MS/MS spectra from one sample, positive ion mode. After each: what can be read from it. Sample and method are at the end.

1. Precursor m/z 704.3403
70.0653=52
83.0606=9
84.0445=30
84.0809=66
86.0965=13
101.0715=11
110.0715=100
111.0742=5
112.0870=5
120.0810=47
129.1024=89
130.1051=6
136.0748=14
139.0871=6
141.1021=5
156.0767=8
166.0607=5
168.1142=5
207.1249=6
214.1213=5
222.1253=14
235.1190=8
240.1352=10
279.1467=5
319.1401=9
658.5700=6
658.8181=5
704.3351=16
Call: Tentative formulas, best first: C39H45F3N5O4+ (score 0.84, explains 94%). If right, neutral C39H44F3N5O4, [M+H]+. If C39H45F3N5O4+: main product ions: 319.1401 C15H19N4O4+, 279.1467 C10H20FN4O4+, 235.1190 C11H15N4O2+, 222.1253 C8H17FN3O3+, 166.0607 C7H8N3O2+, 156.0767 C6H10N3O2+, 141.1021 C7H13N2O+, 129.1024 C6H13N2O+, 112.0870 C5H10N3+, 110.0715 C5H8N3+, 101.0715 C4H9N2O+, 86.0965 C5H12N+, 84.0809 C5H10N+, 84.0445 C4H6NO+, 83.0606 C4H7N2+, 70.0653 C4H8N+. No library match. The spectrum may be mixed. RT = 6.2 min Energy setting: 32.

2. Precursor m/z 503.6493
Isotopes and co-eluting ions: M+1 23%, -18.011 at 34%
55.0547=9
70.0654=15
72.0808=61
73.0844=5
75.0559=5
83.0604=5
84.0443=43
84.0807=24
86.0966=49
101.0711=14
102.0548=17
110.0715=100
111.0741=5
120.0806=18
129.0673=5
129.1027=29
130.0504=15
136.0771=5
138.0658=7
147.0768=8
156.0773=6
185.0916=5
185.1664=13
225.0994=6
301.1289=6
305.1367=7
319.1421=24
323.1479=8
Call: Small ions: 147.0768 C5H11N2O3+, 138.0658 C6H8N3O+, 130.0504 C5H8NO3+, 129.1027 C6H13N2O+, 120.0806 C8H10N+, 110.0715 C5H8N3+, 102.0548 C4H8NO2+, 101.0711 C4H9N2O+, 86.0966 C5H12N+, 84.0807 C5H10N+, 84.0443 C4H6NO+, 83.0604 C4H7N2+, 75.0559 C2H7N2O+, 72.0808 C4H10N+, 70.0654 C4H8N+, 55.0547 C4H7+. Often a marker: 120.0806 (phenylalanine immonium), 110.0715 (histidine immonium), 86.0966 (leucine or isoleucine immonium); isomers are possible. Formula: undetermined. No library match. RT = 6.2 min Energy setting: 32.

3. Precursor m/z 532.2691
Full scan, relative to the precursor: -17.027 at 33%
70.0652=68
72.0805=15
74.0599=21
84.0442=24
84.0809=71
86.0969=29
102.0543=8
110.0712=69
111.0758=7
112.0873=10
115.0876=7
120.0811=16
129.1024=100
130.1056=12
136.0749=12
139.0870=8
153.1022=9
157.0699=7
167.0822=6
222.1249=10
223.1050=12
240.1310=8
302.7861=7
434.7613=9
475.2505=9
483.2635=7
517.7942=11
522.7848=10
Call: Small ions: 167.0822 C8H11N2O2+, 153.1022 C8H13N2O+, 139.0870 C7H11N2O+, 129.1024 C6H13N2O+, 120.0811 C8H10N+, 112.0873 C5H10N3+, 110.0712 C5H8N3+, 86.0969 C5H12N+, 84.0809 C5H10N+, 84.0442 C4H6NO+, 74.0599 C3H8NO+, 72.0805 C4H10N+, 70.0652 C4H8N+. Often a marker: 120.0811 (phenylalanine immonium), 110.0712 (histidine immonium), 86.0969 (leucine or isoleucine immonium); isomers are possible. Formula: undetermined. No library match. RT = 6.2 min Energy setting: 32.

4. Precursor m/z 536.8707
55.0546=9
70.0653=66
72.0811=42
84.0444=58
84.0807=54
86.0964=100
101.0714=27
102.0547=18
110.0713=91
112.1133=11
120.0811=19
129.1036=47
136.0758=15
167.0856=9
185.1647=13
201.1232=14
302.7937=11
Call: Small ions: 136.0758 C8H10NO+, 120.0811 C8H10N+, 110.0713 C5H8N3+, 102.0547 C4H8NO2+, 101.0714 C4H9N2O+, 86.0964 C5H12N+, 84.0807 C5H10N+, 84.0444 C4H6NO+, 72.0811 C4H10N+, 70.0653 C4H8N+, 55.0546 C4H7+. Often a marker: 120.0811 (phenylalanine immonium), 110.0713 (histidine immonium), 86.0964 (leucine or isoleucine immonium); isomers are possible. Formula: undetermined. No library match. The spectrum may be mixed. RT = 6.2 min Energy setting: 32.

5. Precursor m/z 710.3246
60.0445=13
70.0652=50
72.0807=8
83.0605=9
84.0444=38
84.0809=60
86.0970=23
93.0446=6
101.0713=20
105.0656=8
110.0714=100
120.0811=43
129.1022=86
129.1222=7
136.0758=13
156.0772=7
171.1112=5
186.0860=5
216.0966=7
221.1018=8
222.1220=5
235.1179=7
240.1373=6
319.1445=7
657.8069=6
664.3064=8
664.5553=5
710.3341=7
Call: Small ions: 156.0772 C6H10N3O2+, 136.0758 C8H10NO+, 129.1022 C6H13N2O+, 120.0811 C8H10N+, 110.0714 C5H8N3+, 105.0656 C3H9N2O2+, 101.0713 C4H9N2O+, 93.0446 C5H5N2+, 86.0970 C5H12N+, 84.0809 C5H10N+, 84.0444 C4H6NO+, 83.0605 C4H7N2+, 72.0807 C4H10N+, 70.0652 C4H8N+, 60.0445 C2H6NO+. Often a marker: 120.0811 (phenylalanine immonium), 110.0714 (histidine immonium), 86.0970 (leucine or isoleucine immonium); isomers are possible. Tentative formulas, best first: C32H48N5O13+ (score 0.25, explains 94%). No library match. The spectrum may be mixed. RT = 6.2 min Energy setting: 32.

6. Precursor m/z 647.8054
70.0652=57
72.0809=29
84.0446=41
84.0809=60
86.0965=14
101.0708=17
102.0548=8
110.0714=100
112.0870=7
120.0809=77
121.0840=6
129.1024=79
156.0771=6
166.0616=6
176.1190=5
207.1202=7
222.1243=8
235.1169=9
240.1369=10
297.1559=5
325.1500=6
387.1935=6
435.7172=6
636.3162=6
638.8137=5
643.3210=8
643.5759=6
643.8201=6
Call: Small ions: 156.0771 C6H10N3O2+, 129.1024 C6H13N2O+, 120.0809 C8H10N+, 112.0870 C5H10N3+, 110.0714 C5H8N3+, 102.0548 C4H8NO2+, 101.0708 C4H9N2O+, 86.0965 C5H12N+, 84.0809 C5H10N+, 84.0446 C4H6NO+, 72.0809 C4H10N+, 70.0652 C4H8N+. Often a marker: 120.0809 (phenylalanine immonium), 110.0714 (histidine immonium), 84.0809 (lysine or pipecolate immonium); isomers are possible. Formula: undetermined. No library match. The spectrum may be mixed. RT = 6.2 min Energy setting: 32.

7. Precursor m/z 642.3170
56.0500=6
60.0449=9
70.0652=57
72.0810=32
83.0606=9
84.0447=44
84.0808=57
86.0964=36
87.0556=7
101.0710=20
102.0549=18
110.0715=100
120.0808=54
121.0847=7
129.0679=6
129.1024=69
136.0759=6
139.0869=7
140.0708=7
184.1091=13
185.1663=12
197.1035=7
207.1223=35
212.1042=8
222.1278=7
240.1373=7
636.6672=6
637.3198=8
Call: Small ions: 140.0708 C7H10NO2+, 139.0869 C7H11N2O+, 136.0759 C8H10NO+, 129.1024 C6H13N2O+, 120.0808 C8H10N+, 110.0715 C5H8N3+, 102.0549 C4H8NO2+, 101.0710 C4H9N2O+, 87.0556 C3H7N2O+, 86.0964 C5H12N+, 84.0808 C5H10N+, 84.0447 C4H6NO+, 83.0606 C4H7N2+, 72.0810 C4H10N+, 70.0652 C4H8N+, 60.0449 C2H6NO+, 56.0500 C3H6N+. Often a marker: 120.0808 (phenylalanine immonium), 110.0715 (histidine immonium), 86.0964 (leucine or isoleucine immonium); isomers are possible. Tentative formulas, best first: C37H44N3O7+ (score 0.18, explains 94%). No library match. The spectrum may be mixed. RT = 6.2 min Energy setting: 32.

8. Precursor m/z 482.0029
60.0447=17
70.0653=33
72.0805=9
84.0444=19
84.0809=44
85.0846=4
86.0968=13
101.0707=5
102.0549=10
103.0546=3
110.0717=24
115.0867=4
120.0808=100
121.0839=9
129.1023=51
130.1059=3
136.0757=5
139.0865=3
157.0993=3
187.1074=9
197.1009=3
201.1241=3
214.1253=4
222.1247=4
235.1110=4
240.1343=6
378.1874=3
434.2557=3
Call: Small ions: 136.0757 C8H10NO+, 129.1023 C6H13N2O+, 120.0808 C8H10N+, 110.0717 C5H8N3+, 102.0549 C4H8NO2+, 86.0968 C5H12N+, 84.0809 C5H10N+, 84.0444 C4H6NO+, 72.0805 C4H10N+, 70.0653 C4H8N+, 60.0447 C2H6NO+. Often a marker: 120.0808 (phenylalanine immonium), 110.0717 (histidine immonium), 84.0809 (lysine or pipecolate immonium); isomers are possible. Formula: undetermined. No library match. The spectrum may be mixed. RT = 6.2 min Energy setting: 32.

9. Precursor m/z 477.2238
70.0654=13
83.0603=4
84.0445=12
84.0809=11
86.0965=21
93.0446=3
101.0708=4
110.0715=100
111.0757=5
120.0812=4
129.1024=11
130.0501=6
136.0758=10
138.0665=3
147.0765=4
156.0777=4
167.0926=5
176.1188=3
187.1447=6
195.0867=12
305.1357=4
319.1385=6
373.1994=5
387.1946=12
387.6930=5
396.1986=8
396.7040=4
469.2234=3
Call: Small ions: 136.0758 C8H10NO+, 130.0501 C5H8NO3+, 129.1024 C6H13N2O+, 110.0715 C5H8N3+, 86.0965 C5H12N+, 84.0809 C5H10N+, 84.0445 C4H6NO+, 70.0654 C4H8N+. Often a marker: 110.0715 (histidine immonium), 86.0965 (leucine or isoleucine immonium); isomers are possible. Formula: undetermined. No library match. The spectrum may be mixed. RT = 6.2 min Energy setting: 32.

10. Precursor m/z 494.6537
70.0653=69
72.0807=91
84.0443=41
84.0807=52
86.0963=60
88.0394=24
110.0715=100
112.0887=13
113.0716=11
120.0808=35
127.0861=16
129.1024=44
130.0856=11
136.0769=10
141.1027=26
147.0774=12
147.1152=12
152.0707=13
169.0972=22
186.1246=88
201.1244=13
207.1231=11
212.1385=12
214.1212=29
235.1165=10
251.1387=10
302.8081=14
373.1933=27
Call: Small ions: 169.0972 C8H13N2O2+, 152.0707 C8H10NO2+, 141.1027 C7H13N2O+, 129.1024 C6H13N2O+, 120.0808 C8H10N+, 110.0715 C5H8N3+, 88.0394 C3H6NO2+, 86.0963 C5H12N+, 84.0807 C5H10N+, 84.0443 C4H6NO+, 72.0807 C4H10N+, 70.0653 C4H8N+. Often a marker: 120.0808 (phenylalanine immonium), 110.0715 (histidine immonium), 86.0963 (leucine or isoleucine immonium); isomers are possible. Formula: undetermined. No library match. The spectrum may be mixed. RT = 6.2 min Energy setting: 32.

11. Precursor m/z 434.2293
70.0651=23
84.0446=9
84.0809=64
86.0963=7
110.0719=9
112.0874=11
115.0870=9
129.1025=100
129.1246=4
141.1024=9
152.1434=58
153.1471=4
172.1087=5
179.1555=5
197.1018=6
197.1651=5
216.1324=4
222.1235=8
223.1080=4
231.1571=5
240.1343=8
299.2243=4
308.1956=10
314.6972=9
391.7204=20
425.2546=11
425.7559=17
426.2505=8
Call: Small ions: 152.1434 C10H18N+, 141.1024 C7H13N2O+, 129.1025 C6H13N2O+, 115.0870 C5H11N2O+, 112.0874 C5H10N3+, 86.0963 C5H12N+, 84.0809 C5H10N+, 84.0446 C4H6NO+, 70.0651 C4H8N+. Often a marker: 84.0809 (lysine or pipecolate immonium), 70.0651 (proline immonium); isomers are possible. Formula: undetermined. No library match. RT = 6.2 min Energy setting: 32.

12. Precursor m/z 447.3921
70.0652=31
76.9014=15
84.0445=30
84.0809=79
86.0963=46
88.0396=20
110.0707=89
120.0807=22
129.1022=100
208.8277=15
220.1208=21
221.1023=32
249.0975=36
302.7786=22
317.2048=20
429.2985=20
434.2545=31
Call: Small ions: 129.1022 C6H13N2O+, 120.0807 C8H10N+, 88.0396 C3H6NO2+, 86.0963 C5H12N+, 84.0809 C5H10N+, 84.0445 C4H6NO+, 70.0652 C4H8N+. Often a marker: 120.0807 (phenylalanine immonium), 86.0963 (leucine or isoleucine immonium), 84.0809 (lysine or pipecolate immonium); isomers are possible. Formula: undetermined. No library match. The spectrum may be mixed. RT = 6.2 min Energy setting: 32.

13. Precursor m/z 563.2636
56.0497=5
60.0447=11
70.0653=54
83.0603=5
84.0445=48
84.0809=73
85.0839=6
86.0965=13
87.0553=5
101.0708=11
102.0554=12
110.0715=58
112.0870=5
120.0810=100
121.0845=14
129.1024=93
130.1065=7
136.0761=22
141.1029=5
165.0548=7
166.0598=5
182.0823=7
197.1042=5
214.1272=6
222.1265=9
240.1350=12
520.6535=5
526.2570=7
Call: Small ions: 136.0761 C8H10NO+, 129.1024 C6H13N2O+, 120.0810 C8H10N+, 112.0870 C5H10N3+, 110.0715 C5H8N3+, 102.0554 C4H8NO2+, 101.0708 C4H9N2O+, 86.0965 C5H12N+, 84.0809 C5H10N+, 84.0445 C4H6NO+, 70.0653 C4H8N+, 60.0447 C2H6NO+, 56.0497 C3H6N+. Often a marker: 136.0761 (tyrosine immonium), 120.0810 (phenylalanine immonium), 110.0715 (histidine immonium); isomers are possible. Formula: undetermined. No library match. The spectrum may be mixed. RT = 6.2 min Energy setting: 32.

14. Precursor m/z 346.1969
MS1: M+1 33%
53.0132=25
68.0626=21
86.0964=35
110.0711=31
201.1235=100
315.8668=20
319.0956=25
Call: C15H28N3O6+; most likely C15H27N3O6 as [M+H]+. No structure assigned. This scan alone may not settle the call. RT = 6.2 min Energy setting: 32.
Assigned peaks: 53.0132 C2HN2+; 86.0964 C5H12N+; 110.0711 C5H8N3+; 201.1235 C9H17N2O3+ (loss of C6H11NO3)
Structure candidates for C15H27N3O6 [M+H]+, most likely first: Leu-Asp-Val, CC(C)CC(N)C(=O)NC(CC(=O)O)C(=O)NC(C(=O)O)C(C)C 0.13; Asp-Leu-Val, CC(C)CC(NC(=O)C(N)CC(=O)O)C(=O)NC(C(=O)O)C(C)C 0.11; Asp-Ile-Val, CCC(C)C(NC(=O)C(N)CC(=O)O)C(=O)NC(C(=O)O)C(C)C 0.07; Ile-Asp-Val, CCC(C)C(N)C(=O)NC(CC(=O)O)C(=O)NC(C(=O)O)C(C)C 0.04; none of these 0.65

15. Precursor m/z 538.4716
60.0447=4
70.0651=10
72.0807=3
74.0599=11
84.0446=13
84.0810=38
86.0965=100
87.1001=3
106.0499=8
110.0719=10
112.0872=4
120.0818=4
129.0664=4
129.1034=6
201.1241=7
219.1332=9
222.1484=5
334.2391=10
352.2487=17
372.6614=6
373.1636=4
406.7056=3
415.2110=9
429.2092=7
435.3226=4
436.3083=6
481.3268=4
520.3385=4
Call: Small ions: 106.0499 C3H8NO3+, 86.0965 C5H12N+, 84.0810 C5H10N+, 84.0446 C4H6NO+, 74.0599 C3H8NO+, 70.0651 C4H8N+. Often a marker: 86.0965 (leucine or isoleucine immonium), 84.0810 (lysine or pipecolate immonium); isomers are possible. Formula: undetermined. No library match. The spectrum may be mixed. RT = 6.2 min Energy setting: 32.

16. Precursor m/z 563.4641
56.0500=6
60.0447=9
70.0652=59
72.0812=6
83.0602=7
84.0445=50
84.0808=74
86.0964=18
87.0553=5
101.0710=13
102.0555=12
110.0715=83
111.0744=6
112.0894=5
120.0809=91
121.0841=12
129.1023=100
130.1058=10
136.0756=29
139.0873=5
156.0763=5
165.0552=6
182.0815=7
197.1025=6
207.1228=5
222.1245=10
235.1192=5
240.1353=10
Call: Small ions: 156.0763 C6H10N3O2+, 136.0756 C8H10NO+, 129.1023 C6H13N2O+, 120.0809 C8H10N+, 110.0715 C5H8N3+, 102.0555 C4H8NO2+, 101.0710 C4H9N2O+, 87.0553 C3H7N2O+, 86.0964 C5H12N+, 84.0808 C5H10N+, 84.0445 C4H6NO+, 83.0602 C4H7N2+, 72.0812 C4H10N+, 70.0652 C4H8N+, 60.0447 C2H6NO+, 56.0500 C3H6N+. Often a marker: 136.0756 (tyrosine immonium), 120.0809 (phenylalanine immonium), 110.0715 (histidine immonium); isomers are possible. Formula: undetermined. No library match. The spectrum may be mixed. RT = 6.2 min Energy setting: 32.

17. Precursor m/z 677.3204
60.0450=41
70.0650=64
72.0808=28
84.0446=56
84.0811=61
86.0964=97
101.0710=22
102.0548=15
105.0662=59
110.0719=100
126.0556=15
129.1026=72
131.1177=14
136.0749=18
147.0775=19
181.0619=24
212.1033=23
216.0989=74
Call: Small ions: 131.1177 C6H15N2O+, 129.1026 C6H13N2O+, 126.0556 C6H8NO2+, 105.0662 C3H9N2O2+, 102.0548 C4H8NO2+, 101.0710 C4H9N2O+, 86.0964 C5H12N+, 84.0811 C5H10N+, 84.0446 C4H6NO+, 72.0808 C4H10N+, 70.0650 C4H8N+, 60.0450 C2H6NO+. Often a marker: 86.0964 (leucine or isoleucine immonium), 84.0811 (lysine or pipecolate immonium), 84.0446 (glutamate or glutamine fragment); isomers are possible. Formula: undetermined. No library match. The spectrum may be mixed. RT = 6.2 min Energy setting: 32.

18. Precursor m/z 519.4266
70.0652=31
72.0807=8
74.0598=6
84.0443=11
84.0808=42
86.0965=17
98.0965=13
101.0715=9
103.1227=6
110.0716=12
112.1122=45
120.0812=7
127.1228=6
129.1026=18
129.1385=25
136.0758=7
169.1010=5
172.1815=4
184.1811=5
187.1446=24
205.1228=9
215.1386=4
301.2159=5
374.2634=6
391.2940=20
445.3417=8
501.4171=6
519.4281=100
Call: Tentative formulas, best first: C30H55N4O3+ (score 0.92, explains 91%). If right, neutral C30H54N4O3, [M+H]+. If C30H55N4O3+: assigned ions: 501.4171 C30H53N4O2+, 445.3417 C27H45N2O3+, 301.2159 C20H29O2+, 215.1386 C10H19N2O3+, 205.1228 C13H17O2+, 187.1446 C9H19N2O2+, 184.1811 C10H22N3+, 172.1815 C9H22N3+, 169.1010 C13H13+, 136.0758 C8H10NO+, 129.1385 C7H17N2+, 129.1026 C6H13N2O+, 127.1228 C7H15N2+, 120.0812 C8H10N+, 112.1122 C7H14N+, 110.0716 C5H8N3+, 103.1227 C5H15N2+, 101.0715 C4H9N2O+, 98.0965 C6H12N+, 86.0965 C5H12N+, 84.0808 C5H10N+, 84.0443 C4H6NO+, 74.0598 C3H8NO+, 72.0807 C4H10N+, 70.0652 C4H8N+. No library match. The spectrum may be mixed. RT = 6.2 min Energy setting: 32.

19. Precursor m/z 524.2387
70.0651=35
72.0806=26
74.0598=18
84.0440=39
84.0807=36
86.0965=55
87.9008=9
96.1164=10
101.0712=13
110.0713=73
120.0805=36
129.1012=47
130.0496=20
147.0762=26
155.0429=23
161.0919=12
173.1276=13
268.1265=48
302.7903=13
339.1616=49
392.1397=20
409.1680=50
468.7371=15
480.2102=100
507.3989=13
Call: Small ions: 161.0919 C6H13N2O3+, 147.0762 C5H11N2O3+, 130.0496 C5H8NO3+, 120.0805 C8H10N+, 110.0713 C5H8N3+, 101.0712 C4H9N2O+, 86.0965 C5H12N+, 84.0807 C5H10N+, 84.0440 C4H6NO+, 74.0598 C3H8NO+, 72.0806 C4H10N+, 70.0651 C4H8N+. Often a marker: 120.0805 (phenylalanine immonium), 110.0713 (histidine immonium), 86.0965 (leucine or isoleucine immonium); isomers are possible. Formula: undetermined. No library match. The spectrum may be mixed. RT = 6.2 min Energy setting: 32.

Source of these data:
Acquired on: Thermo Q Exactive HF-X Orbitrap
Run type: pooled QC
This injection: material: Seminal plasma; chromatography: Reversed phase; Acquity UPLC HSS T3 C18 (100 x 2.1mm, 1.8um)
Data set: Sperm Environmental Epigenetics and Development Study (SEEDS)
